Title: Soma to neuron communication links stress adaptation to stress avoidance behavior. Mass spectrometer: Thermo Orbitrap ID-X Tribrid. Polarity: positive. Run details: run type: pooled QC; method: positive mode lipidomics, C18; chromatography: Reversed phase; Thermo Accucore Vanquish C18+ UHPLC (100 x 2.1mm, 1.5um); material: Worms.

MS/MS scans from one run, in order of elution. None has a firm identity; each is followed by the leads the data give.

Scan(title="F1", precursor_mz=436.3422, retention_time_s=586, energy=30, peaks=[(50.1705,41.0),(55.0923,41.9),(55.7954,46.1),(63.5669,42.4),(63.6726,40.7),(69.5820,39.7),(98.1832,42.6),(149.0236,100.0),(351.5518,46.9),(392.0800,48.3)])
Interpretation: Ion formula C26H46NO4+; adduct and structure open. A better scan would help confirm this. Much of the strong signal is not assigned to this ion.

Scan(title="F2", precursor_mz=835.5933, retention_time_s=586, energy=30, charge_state="1+", peaks=[(184.0731,100.0,"C5H15NO4P+"),(185.0764,28.8),(186.0772,15.0)])
Interpretation: Tentative composition C47H84N2O8P+. Another ion of the same compound would help confirm this.

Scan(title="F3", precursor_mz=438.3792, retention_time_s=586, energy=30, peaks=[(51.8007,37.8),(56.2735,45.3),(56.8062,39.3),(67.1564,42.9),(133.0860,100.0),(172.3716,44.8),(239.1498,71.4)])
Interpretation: Ion C23H52NO6+, likely [M+NH4]+ of C23H48O6; structure open. The spectrum may be mixed.

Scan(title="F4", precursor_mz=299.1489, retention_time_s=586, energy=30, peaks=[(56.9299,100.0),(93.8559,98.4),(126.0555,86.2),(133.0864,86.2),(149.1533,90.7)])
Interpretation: Tentative composition C15H23O6+. Another ion of the same compound would help confirm this. Much of the strong signal is not assigned to this ion. The spectrum may be mixed.

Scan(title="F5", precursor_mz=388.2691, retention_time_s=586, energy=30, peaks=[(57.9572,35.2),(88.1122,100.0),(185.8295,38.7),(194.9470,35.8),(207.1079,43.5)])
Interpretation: Tentative composition C20H38NO6+. A better scan would help confirm this. Much of the strong signal is not assigned to this ion. The spectrum may be mixed.

Scan(title="F6", precursor_mz=911.6846, retention_time_s=586, energy=30, charge_state="1+", peaks=[(158.8565,7.5),(184.0733,100.0,"C5H15NO4P+"),(204.0321,6.7),(354.8640,9.0),(794.5762,8.2)])
Interpretation: A weak lead: PS O-45:5, C51H92NO9P, [M+NH4]+.

Scan(title="F7", precursor_mz=814.6071, retention_time_s=586, energy=30, peaks=[(184.0732,100.0,"C5H15NO4P+"),(207.7953,12.5),(385.5896,14.2),(616.3083,12.5)])
Interpretation: Tentative composition C44H85N3O8P+. Another ion of the same compound would help confirm this.

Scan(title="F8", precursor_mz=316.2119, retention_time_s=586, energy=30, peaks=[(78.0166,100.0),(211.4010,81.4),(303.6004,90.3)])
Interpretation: Ion formula C16H30NO5+; adduct and structure open. A better scan would help confirm this. Much of the strong signal is not assigned to this ion. The spectrum may be mixed.
